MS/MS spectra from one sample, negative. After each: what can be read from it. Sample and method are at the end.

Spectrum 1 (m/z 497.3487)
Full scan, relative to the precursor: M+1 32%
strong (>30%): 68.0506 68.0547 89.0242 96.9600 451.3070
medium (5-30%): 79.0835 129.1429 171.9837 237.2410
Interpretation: Mass differences fit C2H6O to 451.3070. It comes off at 703 s. Energy setting: 30.

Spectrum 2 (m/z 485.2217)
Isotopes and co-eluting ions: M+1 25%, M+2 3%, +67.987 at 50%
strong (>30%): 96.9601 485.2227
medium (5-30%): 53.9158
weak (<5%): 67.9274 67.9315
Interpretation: Ion C24H37O8S-, likely [M-H]- of C24H38O8S; structure open. This scan alone may not settle the call. Estimated probability 0.76. It comes off at 703 s. Energy setting: 30.
Possible structures for C24H38O8S [M-H]- (probability): CC(CCC(=O)O)C1CCC2C3C(OS(=O)(=O)O)CC4CC(=O)CCC4(C)C3CC(O)C12C: 16%; CC(CCC(=O)O)C1CCC2C3C(O)CC4CC(OS(=O)(=O)O)CCC4(C)C3CC(=O)C12C (in silico): 3%; none of these: 81%
Fragment ions: 485.2227: C24H37O8S- (precursor); 96.9601: HO4S-

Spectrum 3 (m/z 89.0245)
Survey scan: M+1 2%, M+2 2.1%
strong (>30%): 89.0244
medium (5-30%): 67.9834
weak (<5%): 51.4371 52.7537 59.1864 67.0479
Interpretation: Ion formula C3H5O3-; adduct and structure open. This scan alone may not settle the call. It comes off at 703 s. Energy setting: 30.

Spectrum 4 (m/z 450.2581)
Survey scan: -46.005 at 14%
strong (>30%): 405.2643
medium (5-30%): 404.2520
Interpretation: Ion formula C25H37O7-; adduct and structure open. What was isolated is the M+1 isotope of that ion. Estimated probability 0.93. It comes off at 713 s. Energy setting: 30.

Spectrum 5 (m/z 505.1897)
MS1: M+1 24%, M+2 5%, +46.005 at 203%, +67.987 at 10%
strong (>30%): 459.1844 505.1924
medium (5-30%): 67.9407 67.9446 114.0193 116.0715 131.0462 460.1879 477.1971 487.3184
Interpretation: Mass differences fit CH2O2 to 459.1844. Formula candidates: C27H26FN4O5- 0.16. It comes off at 708 s. Energy setting: 30.

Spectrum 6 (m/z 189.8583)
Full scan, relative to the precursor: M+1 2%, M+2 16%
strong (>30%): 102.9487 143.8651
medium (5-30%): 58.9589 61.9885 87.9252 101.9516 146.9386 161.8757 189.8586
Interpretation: Reads as inorganic or metal-containing ion. Estimated probability 0.80. It comes off at 713 s. Energy setting: 30.

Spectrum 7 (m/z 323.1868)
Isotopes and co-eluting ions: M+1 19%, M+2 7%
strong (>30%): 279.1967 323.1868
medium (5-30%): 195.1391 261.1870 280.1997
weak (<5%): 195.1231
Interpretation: Ion C18H27O5-, likely [M-H]- of C18H28O5; structure open. Estimated probability 0.87. It comes off at 710 s. Energy setting: 30.
Possible structures for C18H28O5 [M-H]- (probability): Hymeglusin, CC(=CC(=O)O)C=C(C)CC(C)CCCCC1OC(=O)C1CO: 20%; none of these: 80%
Fragment ions: 323.1868: C18H27O5- (precursor); 279.1967: C17H27O3- (loss of CO2); 195.1391: C12H19O2- (loss of C6H8O3); 195.1231: C8H19O5- (loss of C10H8)

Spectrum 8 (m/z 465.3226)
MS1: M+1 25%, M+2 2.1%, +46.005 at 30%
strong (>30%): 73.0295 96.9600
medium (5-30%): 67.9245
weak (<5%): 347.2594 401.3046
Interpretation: Ion formula probably C27H45O6-. Another ion of the same compound would help confirm this. It comes off at 725 s. Energy setting: 30.

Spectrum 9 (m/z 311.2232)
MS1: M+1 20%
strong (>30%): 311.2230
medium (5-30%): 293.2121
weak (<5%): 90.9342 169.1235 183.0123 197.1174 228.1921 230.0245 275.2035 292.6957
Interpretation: A weak lead: FA 18:2;O2, C18H32O4, [M-H]-. It comes off at 702 s. Energy setting: 30.

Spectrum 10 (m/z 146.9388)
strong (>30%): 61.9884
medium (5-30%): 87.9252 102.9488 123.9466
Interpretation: Reads as inorganic or metal-containing ion. Estimated probability 0.80. The spectrum may be mixed. It comes off at 710 s. Energy setting: 30.

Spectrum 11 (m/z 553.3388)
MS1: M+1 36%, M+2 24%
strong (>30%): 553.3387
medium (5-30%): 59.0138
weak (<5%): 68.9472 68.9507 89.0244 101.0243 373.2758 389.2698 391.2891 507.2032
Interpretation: Ion formula probably C30H49O9-. Estimated probability 0.79. It comes off at 724 s. Energy setting: 30.
Possible structures for C30H50O9 [M-H]- (probability): 6-(16-Mannosyl-heptadecanyl)-salicylic, CC(CCCCCCCCCCCCCCCc1cccc(O)c1C(=O)O)OC1OC(CO)C(O)C(O)C1O: 12%; none of these: 88%
Fragment ions: 553.3387: C30H49O9- (precursor); 389.2698: C24H37O4- (loss of C6H12O5); 373.2758: C24H37O3- (loss of C6H12O6); 101.0243: C4H5O3-; 89.0244: C3H5O3-; 59.0138: C2H3O2-

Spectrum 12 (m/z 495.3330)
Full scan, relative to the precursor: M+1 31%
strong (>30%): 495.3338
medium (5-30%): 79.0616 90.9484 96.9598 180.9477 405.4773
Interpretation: Ion formula probably C28H47O7-. This scan alone may not settle the call. It comes off at 712 s. Energy setting: 30.

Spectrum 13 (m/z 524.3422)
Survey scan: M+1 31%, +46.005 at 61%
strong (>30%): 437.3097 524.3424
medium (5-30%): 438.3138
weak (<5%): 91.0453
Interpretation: Formula candidates: C29H50NO5S- 0.66. Top candidate: [M-H]- of C29H51NO5S. It comes off at 709 s. Energy setting: 30.

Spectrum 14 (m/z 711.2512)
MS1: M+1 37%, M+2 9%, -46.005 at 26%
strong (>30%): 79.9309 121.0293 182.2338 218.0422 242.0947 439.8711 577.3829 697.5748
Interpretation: Ion formula probably C33H43O17-. Some main peaks are unassigned, so the spectrum may be mixed. It comes off at 702 s. Energy setting: 30.

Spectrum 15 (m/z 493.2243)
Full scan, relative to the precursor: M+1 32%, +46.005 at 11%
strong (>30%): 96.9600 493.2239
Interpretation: Tentatively Ursodeoxycholic acid 3-sulfate, CC(CCC(=O)O)C1CCC2C3C(O)CC4CC(OS(=O)(=O)O)CCC4(C)C3CCC12C or a related isomer (C24H40O7S, [M+Na-2H]-). Another ion of the same compound would help confirm this. Estimated probability 0.65. It comes off at 718 s. Energy setting: 30.
Fragment ions: 493.2239: C24H38NaO7S- (precursor); 96.9600: HO4S-

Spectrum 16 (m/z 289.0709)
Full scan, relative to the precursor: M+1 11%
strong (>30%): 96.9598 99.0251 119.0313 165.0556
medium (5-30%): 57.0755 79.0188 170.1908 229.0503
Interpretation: Mass differences fit C2H4O2 to 229.0503. It comes off at 708 s. Energy setting: 30.

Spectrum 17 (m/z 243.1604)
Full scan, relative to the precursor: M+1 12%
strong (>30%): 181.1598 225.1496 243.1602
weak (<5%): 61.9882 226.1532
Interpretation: Likely Brassylic acid, O=C(O)CCCCCCCCCCCC(=O)O or a close isomer (C13H24O4, [M-H]-). Estimated probability 0.85. It comes off at 724 s. Energy setting: 30.
Possible structures for C13H24O4 [M-H]- (probability): Brassylic acid, O=C(O)CCCCCCCCCCCC(=O)O: 85%; none of these: 15%
Fragment ions: 243.1602: C13H23O4- (precursor); 225.1496: C13H21O3- (loss of H2O); 181.1598: C12H21O- (loss of CH2O3)

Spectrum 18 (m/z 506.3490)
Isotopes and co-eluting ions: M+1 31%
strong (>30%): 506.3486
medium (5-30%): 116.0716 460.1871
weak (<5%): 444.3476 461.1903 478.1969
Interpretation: Likely Val-CA, CC(C)C(NC(=O)CCC(C)C1CCC2C3C(O)CC4CC(O)CCC4(C)C3CC(O)C12C)C(=O)O or a close isomer (C29H49NO6, [M-H]-). It comes off at 707 s. Energy setting: 30.

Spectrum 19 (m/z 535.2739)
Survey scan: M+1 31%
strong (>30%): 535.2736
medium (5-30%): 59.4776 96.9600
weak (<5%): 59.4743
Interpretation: Ion C27H44NaO7S-, likely [M+Na-2H]- of C27H46O7S; structure open. Another ion of the same compound would help confirm this. Estimated probability 0.75. It comes off at 712 s. Energy setting: 30.
Fragment ions: 535.2736: C27H44NaO7S- (precursor); 96.9600: HO4S-

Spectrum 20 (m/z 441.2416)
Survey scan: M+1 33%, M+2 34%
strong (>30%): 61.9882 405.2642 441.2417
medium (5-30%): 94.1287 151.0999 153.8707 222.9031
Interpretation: Ion formula probably C24H38ClO5-. Estimated probability 0.87. It comes off at 708 s. Energy setting: 30.
Fragment ions: 441.2417: C24H38ClO5- (precursor); 405.2642: C24H37O5- (loss of HCl)

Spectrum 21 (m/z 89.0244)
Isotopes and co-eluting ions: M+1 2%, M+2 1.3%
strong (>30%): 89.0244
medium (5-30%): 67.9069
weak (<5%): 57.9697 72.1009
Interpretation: Ion formula probably C3H5O3-. It comes off at 723 s. Energy setting: 30.

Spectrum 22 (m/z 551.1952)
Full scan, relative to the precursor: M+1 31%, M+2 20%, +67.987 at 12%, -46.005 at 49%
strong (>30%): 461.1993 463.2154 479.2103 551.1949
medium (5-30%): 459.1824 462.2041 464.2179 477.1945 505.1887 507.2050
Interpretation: Mass differences fit CO2 to 507.2050, CH2O2 to 505.1887, C2H2O3 to 477.1945. It comes off at 709 s. Energy setting: 30.

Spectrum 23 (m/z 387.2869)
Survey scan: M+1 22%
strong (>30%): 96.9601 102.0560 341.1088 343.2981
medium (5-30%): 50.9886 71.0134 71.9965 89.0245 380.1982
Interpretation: Ion formula probably C20H39N2O5-. It comes off at 719 s. Energy setting: 30.

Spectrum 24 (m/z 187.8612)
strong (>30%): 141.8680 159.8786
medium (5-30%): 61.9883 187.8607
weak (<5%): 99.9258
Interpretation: Reads as inorganic or metal-containing ion. Estimated probability 0.80. It comes off at 721 s. Energy setting: 30.

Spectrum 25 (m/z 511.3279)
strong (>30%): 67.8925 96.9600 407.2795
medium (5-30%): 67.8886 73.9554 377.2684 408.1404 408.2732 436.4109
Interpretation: Ion formula probably C28H47O8-. The spectrum may be mixed. It comes off at 723 s. Energy setting: 30.

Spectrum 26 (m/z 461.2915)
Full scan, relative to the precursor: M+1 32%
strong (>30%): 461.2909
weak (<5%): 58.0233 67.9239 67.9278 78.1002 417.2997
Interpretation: Ion formula probably C27H41O6-. This scan alone may not settle the call. It comes off at 721 s. Energy setting: 30.

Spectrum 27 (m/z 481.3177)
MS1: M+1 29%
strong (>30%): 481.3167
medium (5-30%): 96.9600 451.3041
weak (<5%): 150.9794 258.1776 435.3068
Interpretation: Ion formula probably C27H45O7-. It comes off at 721 s. Energy setting: 30.

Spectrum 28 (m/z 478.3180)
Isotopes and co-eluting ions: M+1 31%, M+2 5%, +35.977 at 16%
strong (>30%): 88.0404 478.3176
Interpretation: Ion C27H44NO6-, likely [M-H]- of C27H45NO6; structure open. Estimated probability 0.70. It comes off at 704 s. Energy setting: 30.
Possible structures for C27H45NO6 [M-H]- (probability): Cholylsarcosine, CC(CCC(=O)N(C)CC(=O)O)C1CCC2C3C(O)CC4CC(O)CCC4(C)C3CC(O)C12C: 13%; Ala-CA, CC(NC(=O)CCC(C)C1CCC2C3C(O)CC4CC(O)CCC4(C)C3CC(O)C12C)C(=O)O: 8%; Ala-aMCA, CC(NC(=O)CCC(C)C1CCC2C3C(O)C(O)C4CC(O)CCC4(C)C3CCC12C)C(=O)O (in silico): 3%; none of these: 76%
Fragment ions: 478.3176: C27H44NO6- (precursor); 88.0404: C3H6NO2-

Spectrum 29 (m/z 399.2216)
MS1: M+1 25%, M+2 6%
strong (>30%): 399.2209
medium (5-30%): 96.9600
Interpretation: Ion C21H35O5S-, likely [M-H]- of C21H36O5S; structure open. Estimated probability 0.83. It comes off at 705 s. Energy setting: 30.
Possible structures for C21H36O5S [M-H]- (probability): CC(O)C1CCC2C3CCC4CC(OS(=O)(=O)O)CCC4(C)C3CCC12C: 40%; CC(OS(=O)(=O)O)C1CCC2C3CCC4CC(O)CCC4(C)C3CCC12C: 11%; CC12CCCCC1CCC1C2CCC2(C)C(CC(O)OS(=O)(=O)O)CCC12: 10%; none of these: 39%
Fragment ions: 399.2209: C21H35O5S- (precursor); 96.9600: HO4S-

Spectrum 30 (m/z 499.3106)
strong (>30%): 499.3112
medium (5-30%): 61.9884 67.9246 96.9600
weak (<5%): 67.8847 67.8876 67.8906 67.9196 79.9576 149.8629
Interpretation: Ion formula C27H47O6S-; adduct and structure open. Class: Steroids and steroid derivatives. This scan alone may not settle the call. Estimated probability 0.96. It comes off at 725 s. Energy setting: 30.
Fragment ions: 499.3112: C27H47O6S- (precursor); 96.9600: HO4S-

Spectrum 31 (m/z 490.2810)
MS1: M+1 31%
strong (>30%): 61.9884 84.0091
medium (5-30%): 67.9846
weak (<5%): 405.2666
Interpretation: Formula candidates: C27H40NO7- 0.74. It comes off at 707 s. Energy setting: 30.

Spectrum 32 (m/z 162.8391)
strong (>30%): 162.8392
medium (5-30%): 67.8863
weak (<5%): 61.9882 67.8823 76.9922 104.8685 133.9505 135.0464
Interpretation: Reads as inorganic or metal-containing ion. Estimated probability 0.65. It comes off at 709 s. Energy setting: 30.

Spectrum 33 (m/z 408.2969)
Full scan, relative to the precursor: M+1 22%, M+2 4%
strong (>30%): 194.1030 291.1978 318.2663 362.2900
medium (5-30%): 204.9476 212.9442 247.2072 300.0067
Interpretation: Ion formula probably C20H42NO7-. This scan alone may not settle the call. It comes off at 714 s. Energy setting: 30.

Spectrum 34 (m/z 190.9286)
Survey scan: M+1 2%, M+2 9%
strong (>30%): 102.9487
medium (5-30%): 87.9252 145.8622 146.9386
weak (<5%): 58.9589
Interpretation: Reads as inorganic or metal-containing ion. Estimated probability 0.80. It comes off at 718 s. Energy setting: 30.

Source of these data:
MS platform: Thermo Scientific Q Exactive Plus
Repository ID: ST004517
